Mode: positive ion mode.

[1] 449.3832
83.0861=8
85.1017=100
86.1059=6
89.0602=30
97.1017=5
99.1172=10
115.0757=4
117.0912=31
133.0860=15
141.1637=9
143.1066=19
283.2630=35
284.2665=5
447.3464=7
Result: [M+H]+ of C25H52O6; a weak lead is CCCCCCCCCCCCCCCOCCOCCOCCOCCOCCO or something close to it. Likely class: Organooxygen compounds. Confidence 0.51. RT 5.9 min.
Annotated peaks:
- 83.0861 C6H11+
- 85.1017 C6H13+
- 97.1017 C7H13+
- 99.1172 C7H15+
- 115.0757 C6H11O2+
- 117.0912 C6H13O2+
- 141.1637 C10H21+
- 143.1066 C8H15O2+
Structure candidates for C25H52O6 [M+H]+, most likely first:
- CCCCCCCCCCCCCCCOCCOCCOCCOCCOCCO, p=0.26
- CC(C)CCCC(C)CCCC(C)CCOCCOCCOCCOCCOCCO, p=0.04
- something else, p=0.70

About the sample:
Source given for the study: environmental samples
Instrument: Q-Exactive
Preparation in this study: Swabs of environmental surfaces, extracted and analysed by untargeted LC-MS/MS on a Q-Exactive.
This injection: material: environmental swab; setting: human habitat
Data set: MS Human Habitat Group 2
Tags: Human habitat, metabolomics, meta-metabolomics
